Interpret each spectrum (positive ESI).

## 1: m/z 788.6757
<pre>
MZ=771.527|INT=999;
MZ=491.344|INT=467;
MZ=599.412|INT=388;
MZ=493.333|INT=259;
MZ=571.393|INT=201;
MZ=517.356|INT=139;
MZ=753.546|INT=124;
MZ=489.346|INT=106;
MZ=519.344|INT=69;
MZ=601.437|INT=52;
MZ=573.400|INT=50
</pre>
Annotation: The ion is C49H90NO6+. A better scan would help confirm this. Much of the strong signal is not assigned to this ion. Elutes at 25.5 min.

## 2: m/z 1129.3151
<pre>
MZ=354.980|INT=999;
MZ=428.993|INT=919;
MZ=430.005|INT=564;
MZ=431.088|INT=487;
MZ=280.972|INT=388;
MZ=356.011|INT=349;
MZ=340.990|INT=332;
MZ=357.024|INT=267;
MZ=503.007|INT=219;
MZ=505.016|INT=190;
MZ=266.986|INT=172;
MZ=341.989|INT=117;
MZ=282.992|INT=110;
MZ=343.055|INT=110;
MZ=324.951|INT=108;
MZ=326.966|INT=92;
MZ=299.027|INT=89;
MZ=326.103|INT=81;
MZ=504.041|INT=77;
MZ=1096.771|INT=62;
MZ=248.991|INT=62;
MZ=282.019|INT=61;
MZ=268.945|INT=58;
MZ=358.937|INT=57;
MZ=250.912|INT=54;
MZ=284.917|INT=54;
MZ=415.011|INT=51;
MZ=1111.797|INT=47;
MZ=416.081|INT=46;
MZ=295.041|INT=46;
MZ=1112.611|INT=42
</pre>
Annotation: Likely siloxane background ion. A better scan would help confirm this. Elutes at 25.5 min.

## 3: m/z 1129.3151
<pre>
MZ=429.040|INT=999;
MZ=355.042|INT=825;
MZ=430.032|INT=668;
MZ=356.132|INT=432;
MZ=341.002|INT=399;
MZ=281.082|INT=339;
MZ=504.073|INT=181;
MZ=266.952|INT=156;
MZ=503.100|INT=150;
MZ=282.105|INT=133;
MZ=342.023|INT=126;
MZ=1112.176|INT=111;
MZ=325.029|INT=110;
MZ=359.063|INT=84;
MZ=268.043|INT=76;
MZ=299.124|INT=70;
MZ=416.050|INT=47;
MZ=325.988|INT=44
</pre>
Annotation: Likely siloxane background ion. A better scan would help confirm this. Elutes at 25.5 min.

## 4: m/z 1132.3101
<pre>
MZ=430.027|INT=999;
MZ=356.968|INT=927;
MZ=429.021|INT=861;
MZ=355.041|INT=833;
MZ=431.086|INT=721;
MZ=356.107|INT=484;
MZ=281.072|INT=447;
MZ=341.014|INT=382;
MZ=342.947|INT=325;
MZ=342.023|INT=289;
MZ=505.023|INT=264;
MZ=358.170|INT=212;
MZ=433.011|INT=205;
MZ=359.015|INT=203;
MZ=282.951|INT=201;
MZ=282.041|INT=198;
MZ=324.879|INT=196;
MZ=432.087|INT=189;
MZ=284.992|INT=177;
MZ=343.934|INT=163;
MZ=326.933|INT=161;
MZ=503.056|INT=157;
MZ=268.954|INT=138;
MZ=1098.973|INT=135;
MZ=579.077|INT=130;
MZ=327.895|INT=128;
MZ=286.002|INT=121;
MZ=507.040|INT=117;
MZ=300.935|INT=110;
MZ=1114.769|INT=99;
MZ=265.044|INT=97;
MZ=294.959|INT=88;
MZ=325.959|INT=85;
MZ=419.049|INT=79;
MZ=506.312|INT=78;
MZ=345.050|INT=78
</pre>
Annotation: Likely siloxane background ion. A better scan would help confirm this. Elutes at 25.5 min.

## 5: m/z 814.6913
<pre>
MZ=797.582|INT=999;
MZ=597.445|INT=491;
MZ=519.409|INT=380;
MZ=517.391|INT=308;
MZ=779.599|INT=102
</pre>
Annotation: Tentative composition C51H92NO6+. A better scan would help confirm this. Much of the strong signal is not assigned to this ion. Elutes at 25.6 min.

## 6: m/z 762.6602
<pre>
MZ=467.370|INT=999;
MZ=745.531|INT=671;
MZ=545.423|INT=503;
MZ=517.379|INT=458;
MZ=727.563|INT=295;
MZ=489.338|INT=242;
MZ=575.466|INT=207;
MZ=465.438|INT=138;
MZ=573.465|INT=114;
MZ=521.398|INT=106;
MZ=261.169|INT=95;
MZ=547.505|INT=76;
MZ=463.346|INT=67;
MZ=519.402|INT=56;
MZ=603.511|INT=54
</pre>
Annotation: Tentative composition C47H88NO6+. A better scan would help confirm this. Much of the strong signal is not assigned to this ion. Elutes at 25.6 min.

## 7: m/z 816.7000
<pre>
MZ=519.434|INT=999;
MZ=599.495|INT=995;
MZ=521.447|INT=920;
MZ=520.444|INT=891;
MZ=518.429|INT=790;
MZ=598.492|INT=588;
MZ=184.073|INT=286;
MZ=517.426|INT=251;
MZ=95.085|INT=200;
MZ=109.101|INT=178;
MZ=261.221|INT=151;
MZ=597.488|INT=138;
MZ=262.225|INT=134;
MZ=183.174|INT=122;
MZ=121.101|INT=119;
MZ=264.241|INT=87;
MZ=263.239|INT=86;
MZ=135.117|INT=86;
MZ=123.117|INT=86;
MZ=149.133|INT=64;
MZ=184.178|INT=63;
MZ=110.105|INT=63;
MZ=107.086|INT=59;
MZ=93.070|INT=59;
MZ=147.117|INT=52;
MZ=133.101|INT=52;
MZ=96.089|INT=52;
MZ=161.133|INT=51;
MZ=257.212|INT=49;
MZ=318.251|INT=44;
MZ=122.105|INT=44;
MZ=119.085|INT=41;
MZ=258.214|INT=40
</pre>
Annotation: Fragments with one fitting formula: 161.133 C12H17+, 149.133 C11H17+, 147.117 C11H15+, 135.117 C10H15+, 133.101 C10H13+, 123.117 C9H15+, 121.101 C9H13+, 109.101 C8H13+, 107.086 C8H11+, 95.085 C7H11+, 93.070 C7H9+. Elutes at 25.6 min.

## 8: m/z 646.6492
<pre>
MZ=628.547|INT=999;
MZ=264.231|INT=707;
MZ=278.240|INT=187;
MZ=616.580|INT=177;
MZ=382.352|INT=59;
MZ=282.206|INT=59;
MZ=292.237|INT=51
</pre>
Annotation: Tentative composition C43H84NO2+. A better scan would help confirm this. Much of the strong signal is not assigned to this ion. Elutes at 25.6 min.

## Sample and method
Organism: Homo sapiens
Mass spectrometer: LTQ Velos ETD
Study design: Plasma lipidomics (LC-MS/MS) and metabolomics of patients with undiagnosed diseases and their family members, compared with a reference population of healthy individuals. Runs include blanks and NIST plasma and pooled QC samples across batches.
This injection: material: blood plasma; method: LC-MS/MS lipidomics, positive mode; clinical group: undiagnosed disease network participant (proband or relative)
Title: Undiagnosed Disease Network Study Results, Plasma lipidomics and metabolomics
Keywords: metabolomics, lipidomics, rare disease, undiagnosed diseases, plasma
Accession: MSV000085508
